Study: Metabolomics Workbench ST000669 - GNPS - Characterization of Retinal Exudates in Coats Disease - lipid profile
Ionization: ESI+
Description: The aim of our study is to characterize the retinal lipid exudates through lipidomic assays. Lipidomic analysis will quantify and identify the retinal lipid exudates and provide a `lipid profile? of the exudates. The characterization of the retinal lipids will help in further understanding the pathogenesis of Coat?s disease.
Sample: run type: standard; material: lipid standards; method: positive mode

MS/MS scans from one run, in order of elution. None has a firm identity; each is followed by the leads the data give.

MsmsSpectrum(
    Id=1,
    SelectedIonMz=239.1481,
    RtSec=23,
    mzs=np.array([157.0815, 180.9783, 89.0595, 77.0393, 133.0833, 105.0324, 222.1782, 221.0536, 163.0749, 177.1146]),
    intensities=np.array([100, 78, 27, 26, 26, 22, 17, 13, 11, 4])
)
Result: Tentative composition C10H23O6+. The call may need more than this one scan.

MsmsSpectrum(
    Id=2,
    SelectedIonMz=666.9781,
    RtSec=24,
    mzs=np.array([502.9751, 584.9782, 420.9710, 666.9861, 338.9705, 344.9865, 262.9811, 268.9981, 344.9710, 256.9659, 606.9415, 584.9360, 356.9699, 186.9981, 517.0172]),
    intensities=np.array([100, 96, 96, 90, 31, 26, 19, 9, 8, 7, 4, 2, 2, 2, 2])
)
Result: Reads as inorganic or metal-containing ion. Confidence 0.65.

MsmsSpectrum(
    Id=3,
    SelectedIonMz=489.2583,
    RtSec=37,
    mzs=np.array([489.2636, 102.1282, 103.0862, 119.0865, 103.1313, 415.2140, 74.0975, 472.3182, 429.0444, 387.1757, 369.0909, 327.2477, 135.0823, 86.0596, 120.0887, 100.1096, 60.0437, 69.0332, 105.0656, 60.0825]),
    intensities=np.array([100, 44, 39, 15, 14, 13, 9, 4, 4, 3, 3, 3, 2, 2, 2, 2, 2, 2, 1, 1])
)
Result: Low-mass fragments fit 103.0862 C4H11N2O+, 102.1282 C6H16N+, 86.0596 C4H8NO+. Formula: undetermined. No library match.

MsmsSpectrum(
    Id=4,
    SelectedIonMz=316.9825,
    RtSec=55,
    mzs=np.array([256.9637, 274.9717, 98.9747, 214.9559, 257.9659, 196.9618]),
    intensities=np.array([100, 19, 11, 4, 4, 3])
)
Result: Reads as inorganic or metal-containing ion. Confidence 0.80.

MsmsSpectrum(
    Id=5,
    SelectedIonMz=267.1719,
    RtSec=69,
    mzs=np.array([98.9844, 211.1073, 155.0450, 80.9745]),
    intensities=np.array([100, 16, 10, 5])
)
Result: Low-mass fragments fit 155.0450 C6H7N2O3+. Formula candidates: C12H28O4P+ 0.29. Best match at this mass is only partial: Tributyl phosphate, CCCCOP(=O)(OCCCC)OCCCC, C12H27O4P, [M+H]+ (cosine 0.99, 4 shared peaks).

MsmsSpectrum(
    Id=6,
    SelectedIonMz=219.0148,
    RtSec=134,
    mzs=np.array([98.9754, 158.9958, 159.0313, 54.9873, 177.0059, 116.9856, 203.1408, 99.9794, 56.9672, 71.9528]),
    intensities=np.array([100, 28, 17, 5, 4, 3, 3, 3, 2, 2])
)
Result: Likely calcium adduct ion: CaC4H9N3O5+. Confidence 0.62.

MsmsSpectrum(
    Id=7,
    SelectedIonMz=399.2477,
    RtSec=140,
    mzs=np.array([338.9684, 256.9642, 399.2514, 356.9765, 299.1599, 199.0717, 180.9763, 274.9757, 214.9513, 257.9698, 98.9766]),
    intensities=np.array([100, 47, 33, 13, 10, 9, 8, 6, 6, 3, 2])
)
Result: Tentative composition C18H40O7P+. Much of the strong signal is not assigned to this ion.

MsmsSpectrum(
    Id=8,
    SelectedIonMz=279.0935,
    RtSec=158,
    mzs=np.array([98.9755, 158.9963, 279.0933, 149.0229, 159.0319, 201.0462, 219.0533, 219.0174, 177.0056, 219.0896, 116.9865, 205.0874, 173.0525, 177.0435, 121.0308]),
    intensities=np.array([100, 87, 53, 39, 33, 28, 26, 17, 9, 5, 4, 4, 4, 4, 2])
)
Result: The ion is C18H16OP+. Much of the strong signal is not assigned to this ion.
